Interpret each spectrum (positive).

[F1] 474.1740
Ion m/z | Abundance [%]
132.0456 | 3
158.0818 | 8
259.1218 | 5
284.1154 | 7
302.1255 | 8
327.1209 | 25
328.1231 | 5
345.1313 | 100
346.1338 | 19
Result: Likely Folinic acid, Nc1nc(=O)c2c([nH]1)NCC(CNc1ccc(C(=O)NC(CCC(=O)O)C(=O)O)cc1)N2C=O or a close isomer (C20H23N7O7, [M+H]+). Class: Carboxylic acids and derivatives. (p = 0.74). RT 81 s.
Annotated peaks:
m/z 158.0818 C7H12NO3+
m/z 345.1313 C15H17N6O4+
Ranked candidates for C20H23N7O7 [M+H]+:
Folinic acid, Nc1nc(=O)c2c([nH]1)NCC(CNc1ccc(C(=O)NC(CCC(=O)O)C(=O)O)cc1)N2C=O 0.37
CN1C(=O)c2nc(N)nc(=O)n2CC1CNc1ccc(C(=O)NC(CCC(=O)O)C(=O)O)cc1 0.05
10-Formyltetrahydrofolate, Nc1nc2c(c(=O)[nH]1)NC(CN(C=O)c1ccc(C(=O)NC(CCC(=O)O)C(=O)O)cc1)CN2 0.03
none of these 0.55

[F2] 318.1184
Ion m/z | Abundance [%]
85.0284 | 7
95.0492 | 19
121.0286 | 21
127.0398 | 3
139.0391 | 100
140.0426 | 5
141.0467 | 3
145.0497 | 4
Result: Tentatively Benzoic acid + 1O, O-Hex, O=C(O)c1ccc(OC2OC(CO)C(O)C(O)C2O)cc1 or a related isomer (C13H16O8, [M+NH4]+). Class: Organooxygen compounds. (p = 0.61). RT 57 s.
Annotated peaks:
m/z 85.0284 C4H5O2+
m/z 95.0492 C6H7O+
m/z 121.0286 C7H5O2+
m/z 139.0391 C7H7O3+
m/z 145.0497 C6H9O4+
Ranked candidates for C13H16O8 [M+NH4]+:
Benzoic acid + 1O, O-Hex, O=C(O)c1ccc(OC2OC(CO)C(O)C(O)C2O)cc1 0.14
glucosyl salicylate, O=C(OC1OC(CO)C(O)C(O)C1O)c1ccccc1O 0.04
1-(4-Hydroxybenzoyl)glucose, O=C(OC1OC(CO)C(O)C(O)C1O)c1ccc(O)cc1 0.04
none of these 0.78

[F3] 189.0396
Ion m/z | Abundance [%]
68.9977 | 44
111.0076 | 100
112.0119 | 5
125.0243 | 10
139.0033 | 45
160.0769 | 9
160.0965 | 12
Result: Likely formula C7H8O6 ([M+H]+, ion C7H9O6+). Class: Carboxylic acids and derivatives. (p = 0.80). RT 32 s.
Annotated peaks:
m/z 68.9977 C3HO2+
m/z 111.0076 C5H3O3+ loss of C2H6O3
m/z 125.0243 C6H5O3+ loss of CH2O2 + H2O
Ranked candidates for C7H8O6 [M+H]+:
2-(methoxycarbonylmethyl)but-2-enedioic acid, COC(=O)CC(=CC(=O)O)C(=O)O 0.10
3-(methoxycarbonyl)pent-2-enedioic acid, COC(=O)C(=CC(=O)O)CC(=O)O 0.06
none of these 0.84

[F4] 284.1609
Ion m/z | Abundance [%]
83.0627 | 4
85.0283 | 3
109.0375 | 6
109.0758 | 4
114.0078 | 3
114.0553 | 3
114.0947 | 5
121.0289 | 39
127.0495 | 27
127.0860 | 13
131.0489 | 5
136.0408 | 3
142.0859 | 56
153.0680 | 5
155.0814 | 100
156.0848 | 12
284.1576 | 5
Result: Formula candidates: C13H22N3O4+ 0.43. RT 48 s.

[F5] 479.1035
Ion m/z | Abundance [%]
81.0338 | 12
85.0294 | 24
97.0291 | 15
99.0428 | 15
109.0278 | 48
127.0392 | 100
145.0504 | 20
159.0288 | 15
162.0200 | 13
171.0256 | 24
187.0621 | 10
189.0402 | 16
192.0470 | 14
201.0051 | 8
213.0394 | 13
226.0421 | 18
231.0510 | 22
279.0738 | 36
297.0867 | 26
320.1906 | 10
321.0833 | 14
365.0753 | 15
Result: Ion formula probably C18H23O15+. Another ion of the same compound would help confirm this. (p = 0.60). RT 88 s.
Annotated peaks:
m/z 81.0338 C5H5O+
m/z 85.0294 C4H5O2+
m/z 97.0291 C5H5O2+
m/z 109.0278 C6H5O2+
m/z 127.0392 C6H7O3+
m/z 145.0504 C6H9O4+
m/z 159.0288 C6H7O5+
m/z 187.0621 C8H11O5+
m/z 189.0402 C7H9O6+
m/z 201.0051 C7H5O7+
m/z 213.0394 C9H9O6+
m/z 231.0510 C9H11O7+
m/z 279.0738 C10H15O9+
m/z 321.0833 C12H17O10+
m/z 365.0753 C13H17O12+

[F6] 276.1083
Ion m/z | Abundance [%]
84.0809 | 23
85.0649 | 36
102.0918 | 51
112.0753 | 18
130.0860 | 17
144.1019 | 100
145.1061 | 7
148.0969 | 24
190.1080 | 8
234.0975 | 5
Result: Likely formula C11H17NO7 ([M+H]+, ion C11H18NO7+). Class: Carboxylic acids and derivatives. (p = 0.87). RT 74 s.
Annotated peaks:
m/z 84.0809 C5H10N+
m/z 85.0649 C5H9O+
m/z 102.0918 C5H12NO+
m/z 112.0753 C6H10NO+
m/z 130.0860 C6H12NO2+
m/z 144.1019 C7H14NO2+
m/z 148.0969 C6H14NO3+
m/z 190.1080 C8H16NO4+ loss of C3H2O3
m/z 234.0975 C9H16NO6+ loss of C2H2O

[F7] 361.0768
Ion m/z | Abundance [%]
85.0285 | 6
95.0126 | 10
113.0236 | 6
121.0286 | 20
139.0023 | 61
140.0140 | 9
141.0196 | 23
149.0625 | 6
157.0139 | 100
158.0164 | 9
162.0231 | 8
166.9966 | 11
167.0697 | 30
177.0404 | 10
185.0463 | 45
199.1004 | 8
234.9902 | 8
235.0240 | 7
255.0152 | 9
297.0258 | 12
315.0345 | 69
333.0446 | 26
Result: Precursor loses C2H4 to 333.0446, C2H6O to 315.0345. By mass alone: 141.0196 C6H5O4+, 113.0236 C5H5O3+, 95.0126 C5H3O2+, 85.0285 C4H5O2+. Formula candidates: C13H12F3N4O5+ 0.11. RT 108 s.

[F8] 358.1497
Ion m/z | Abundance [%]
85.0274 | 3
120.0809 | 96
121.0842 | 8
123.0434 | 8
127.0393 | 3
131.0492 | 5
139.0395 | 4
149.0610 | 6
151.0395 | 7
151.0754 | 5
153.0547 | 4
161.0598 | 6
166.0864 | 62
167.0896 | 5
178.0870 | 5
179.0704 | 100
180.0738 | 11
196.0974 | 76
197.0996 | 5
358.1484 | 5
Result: Ion formula probably C16H24NO8+. (p = 0.77). RT 37 s.
Annotated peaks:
m/z 120.0809 C8H10N+
m/z 123.0434 C7H7O2+
m/z 131.0492 C9H7O+
m/z 139.0395 C7H7O3+
m/z 149.0610 C9H9O2+
m/z 151.0395 C8H7O3+
m/z 151.0754 C9H11O2+
m/z 161.0598 C10H9O2+
m/z 166.0864 C9H12NO2+
m/z 178.0870 C10H12NO2+
m/z 179.0704 C10H11O3+
m/z 196.0974 C10H14NO3+
m/z 358.1484 C16H24NO8+ (precursor)

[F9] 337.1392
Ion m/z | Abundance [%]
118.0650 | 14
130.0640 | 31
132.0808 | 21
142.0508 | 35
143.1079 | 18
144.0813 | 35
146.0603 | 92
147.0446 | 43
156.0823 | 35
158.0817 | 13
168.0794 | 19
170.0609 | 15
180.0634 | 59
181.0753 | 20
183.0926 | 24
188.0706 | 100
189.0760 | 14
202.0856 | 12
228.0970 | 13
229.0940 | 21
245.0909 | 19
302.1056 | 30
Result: Ion formula probably C14H22N2NaO6+. Another ion of the same compound would help confirm this. (p = 0.77). RT 84 s.
Annotated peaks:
m/z 118.0650 C8H8N+
m/z 130.0640 C7H9NNa+
m/z 132.0808 C9H10N+
m/z 142.0508 C6H8NO3+
m/z 143.1079 C8H15O2+
m/z 144.0813 C10H10N+
m/z 146.0603 C9H8NO+
m/z 147.0446 C9H7O2+
m/z 156.0823 C11H10N+
m/z 158.0817 C7H12NO3+
m/z 168.0794 C10H11NNa+
m/z 170.0609 C11H8NO+
m/z 180.0634 C7H11NNaO3+
m/z 183.0926 C12H11N2+
m/z 188.0706 C11H10NO2+
m/z 245.0909 C11H14N2NaO3+ loss of C3H8O3

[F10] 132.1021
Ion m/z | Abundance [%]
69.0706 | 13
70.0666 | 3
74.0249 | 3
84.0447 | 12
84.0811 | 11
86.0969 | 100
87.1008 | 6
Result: Tentatively Leucine, CC(C)CC(N)C(=O)O or a related isomer (C6H13NO2, [M+H]+). Class: Carboxylic acids and derivatives. (p = 0.63). RT 24 s.
Annotated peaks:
m/z 69.0706 C5H9+ loss of CH5NO2
m/z 84.0447 C4H6NO+ loss of C2H8O
m/z 84.0811 C5H10N+ loss of CH4O2
m/z 86.0969 C5H12N+ loss of CH2O2
Ranked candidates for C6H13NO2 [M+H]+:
Leucine, CC(C)CC(N)C(=O)O 0.63
Isoleucine, CCC(C)C(N)C(=O)O 0.05
none of these 0.32

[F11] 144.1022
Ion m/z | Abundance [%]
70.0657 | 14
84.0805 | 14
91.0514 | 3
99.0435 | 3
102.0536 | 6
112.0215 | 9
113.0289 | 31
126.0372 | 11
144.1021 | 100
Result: Ion formula C7H14NO2+; adduct and structure open. RT 50 s.

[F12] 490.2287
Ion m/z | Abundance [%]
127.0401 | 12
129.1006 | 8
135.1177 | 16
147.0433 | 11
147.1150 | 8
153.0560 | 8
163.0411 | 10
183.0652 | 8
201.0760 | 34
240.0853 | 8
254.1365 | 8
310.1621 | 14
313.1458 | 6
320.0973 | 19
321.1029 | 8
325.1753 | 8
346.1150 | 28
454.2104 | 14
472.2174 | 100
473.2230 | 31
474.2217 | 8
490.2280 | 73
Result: Precursor loses H2O to 472.2174, C6H12O6 to 310.1621. By mass alone: 153.0560 C8H9O3+, 135.1177 C10H15+, 127.0401 C6H7O3+. RT 98 s.

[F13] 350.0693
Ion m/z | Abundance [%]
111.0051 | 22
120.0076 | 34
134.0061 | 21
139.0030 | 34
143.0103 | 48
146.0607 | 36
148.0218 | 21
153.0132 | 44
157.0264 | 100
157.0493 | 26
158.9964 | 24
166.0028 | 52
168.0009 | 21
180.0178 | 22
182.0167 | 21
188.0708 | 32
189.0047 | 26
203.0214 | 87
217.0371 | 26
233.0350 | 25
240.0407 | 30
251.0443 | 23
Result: Unassigned. RT 65 s.

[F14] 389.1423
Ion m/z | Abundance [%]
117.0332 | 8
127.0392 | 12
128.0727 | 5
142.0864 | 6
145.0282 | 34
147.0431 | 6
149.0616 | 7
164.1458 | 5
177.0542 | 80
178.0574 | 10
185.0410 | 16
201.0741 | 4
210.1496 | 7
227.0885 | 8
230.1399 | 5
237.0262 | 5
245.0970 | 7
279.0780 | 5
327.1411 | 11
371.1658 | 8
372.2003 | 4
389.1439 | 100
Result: Likely formula C15H26O10 ([M+Na]+, ion C15H26NaO10+). (p = 0.83). RT 92 s.
Annotated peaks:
m/z 117.0332 C8H5O+
m/z 127.0392 C6H7O3+
m/z 145.0282 C9H5O2+
m/z 147.0431 C7H8NaO2+
m/z 201.0741 C7H14NaO5+
m/z 227.0885 C9H16NaO5+
m/z 237.0262 C7H9O9+
m/z 327.1411 C14H24NaO7+ loss of CH2O3
m/z 389.1439 C15H26NaO10+ (precursor)

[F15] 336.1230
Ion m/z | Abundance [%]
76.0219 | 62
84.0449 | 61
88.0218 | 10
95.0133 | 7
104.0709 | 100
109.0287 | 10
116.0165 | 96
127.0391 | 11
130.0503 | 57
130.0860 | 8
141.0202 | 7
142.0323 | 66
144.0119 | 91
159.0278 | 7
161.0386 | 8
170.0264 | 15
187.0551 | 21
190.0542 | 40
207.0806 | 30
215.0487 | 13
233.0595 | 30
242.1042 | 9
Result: Likely Glutathione ethyl ester, CCOC(=O)CNC(=O)C(CS)NC(=O)CCC(N)C(=O)O or a close isomer (C12H21N3O6S, [M+H]+). (p = 0.77). RT 52 s.
Annotated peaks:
m/z 76.0219 C2H6NS+
m/z 84.0449 C4H6NO+
m/z 88.0218 C3H6NS+
m/z 95.0133 C5H3O2+
m/z 104.0709 C4H10NO2+
m/z 109.0287 C6H5O2+
m/z 116.0165 C4H6NOS+
m/z 127.0391 C6H7O3+
m/z 130.0503 C5H8NO3+
m/z 130.0860 C6H12NO2+
m/z 142.0323 C6H8NOS+
m/z 144.0119 C5H6NO2S+
m/z 159.0278 C10H7S+
m/z 161.0386 C5H9N2O2S+
m/z 187.0551 C7H11N2O2S+
m/z 190.0542 C7H12NO3S+
m/z 207.0806 C7H15N2O3S+
m/z 215.0487 C8H11N2O3S+
m/z 233.0595 C8H13N2O4S+
m/z 242.1042 C11H16NO5+ loss of CH6N2OS
Ranked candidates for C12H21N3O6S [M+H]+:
Glutathione ethyl ester, CCOC(=O)CNC(=O)C(CS)NC(=O)CCC(N)C(=O)O 0.77
none of these 0.23

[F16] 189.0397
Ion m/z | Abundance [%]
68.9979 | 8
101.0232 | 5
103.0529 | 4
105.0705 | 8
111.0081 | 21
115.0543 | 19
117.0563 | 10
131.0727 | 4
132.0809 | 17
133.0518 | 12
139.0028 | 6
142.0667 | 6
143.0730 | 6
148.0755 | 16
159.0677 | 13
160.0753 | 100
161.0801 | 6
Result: Ion formula C7H9O6+; adduct and structure open. This scan alone may not settle the call. Much of the strong signal is not assigned to this ion. RT 36 s.

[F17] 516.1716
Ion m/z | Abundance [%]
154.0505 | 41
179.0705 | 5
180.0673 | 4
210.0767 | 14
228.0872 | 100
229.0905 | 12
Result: Formula candidates: C20H29F3NO11+ 0.70; C26H30NO8S+ 0.21. Top candidate: [M+NH4]+ of C20H25F3O11. RT 52 s.

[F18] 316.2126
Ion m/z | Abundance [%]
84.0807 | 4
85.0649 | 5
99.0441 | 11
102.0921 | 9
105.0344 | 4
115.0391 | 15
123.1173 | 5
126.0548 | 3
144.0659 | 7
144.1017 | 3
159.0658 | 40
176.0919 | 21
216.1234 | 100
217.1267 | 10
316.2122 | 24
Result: Tentatively COC(=O)CCC(=O)OCCN1C(C)(C)CC(O)CC1(C)C (C16H29NO5, [M+H]+). (p = 0.65). RT 110 s.
Annotated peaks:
m/z 84.0807 C5H10N+
m/z 85.0649 C5H9O+
m/z 99.0441 C5H7O2+
m/z 102.0921 C5H12NO+
m/z 105.0344 C7H5O+
m/z 115.0391 C5H7O3+
m/z 123.1173 C9H15+
m/z 144.0659 C6H10NO3+
m/z 159.0658 C7H11O4+
m/z 176.0919 C7H14NO4+
m/z 216.1234 C10H18NO4+
m/z 316.2122 C16H30NO5+ (precursor)
Ranked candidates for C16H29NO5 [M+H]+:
COC(=O)CCC(=O)OCCN1C(C)(C)CC(O)CC1(C)C 0.65
C=C(CC(=O)OC)OOCCN1C(C)(C)CC(O)CC1(C)C 0.06
COC(=O)CCC(=O)OCCN1C(C)(C)CCC(O)C1(C)C 0.03
none of these 0.26

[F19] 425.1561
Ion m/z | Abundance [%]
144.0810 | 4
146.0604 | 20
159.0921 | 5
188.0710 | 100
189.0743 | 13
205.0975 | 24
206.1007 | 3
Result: By mass alone: 159.0921 C10H11N2+. Formula candidates: C23H25N2O4S+ 0.13. RT 68 s.

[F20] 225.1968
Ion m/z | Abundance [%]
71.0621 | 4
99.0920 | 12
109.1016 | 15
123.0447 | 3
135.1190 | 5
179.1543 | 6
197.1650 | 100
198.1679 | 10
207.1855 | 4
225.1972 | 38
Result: Likely formula C13H24N2O ([M+H]+, ion C13H25N2O+). (p = 0.83). RT 57 s.
Annotated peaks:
m/z 99.0920 C5H11N2+
m/z 109.1016 C8H13+
m/z 179.1543 C11H19N2+ loss of C2H6O
m/z 197.1650 C11H21N2O+ loss of C2H4
m/z 225.1972 C13H25N2O+ (precursor)

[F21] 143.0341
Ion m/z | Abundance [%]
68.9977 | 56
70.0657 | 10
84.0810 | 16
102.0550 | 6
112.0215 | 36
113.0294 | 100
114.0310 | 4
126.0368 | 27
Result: No confident match or formula. RT 34 s.

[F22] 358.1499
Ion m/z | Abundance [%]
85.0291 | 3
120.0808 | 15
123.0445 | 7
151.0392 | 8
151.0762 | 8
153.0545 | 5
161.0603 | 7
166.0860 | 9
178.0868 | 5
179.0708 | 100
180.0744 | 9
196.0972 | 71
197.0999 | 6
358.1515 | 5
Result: Ion formula probably C16H24NO8+. (p = 0.77). RT 42 s.
Annotated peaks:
m/z 120.0808 C8H10N+
m/z 123.0445 C7H7O2+
m/z 151.0392 C8H7O3+
m/z 151.0762 C9H11O2+
m/z 153.0545 C8H9O3+
m/z 161.0603 C10H9O2+
m/z 166.0860 C9H12NO2+
m/z 178.0868 C10H12NO2+
m/z 179.0708 C10H11O3+
m/z 196.0972 C10H14NO3+
m/z 358.1515 C16H24NO8+ (precursor)

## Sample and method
Source given for the study: food metagenome
MS platform: maXis
Preparation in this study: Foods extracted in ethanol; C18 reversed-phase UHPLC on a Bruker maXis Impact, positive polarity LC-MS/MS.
Dose: 1x dilution
Extract: ethanol
Material: food
Method: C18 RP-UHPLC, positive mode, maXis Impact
Study: FOOD Project - Plate 1
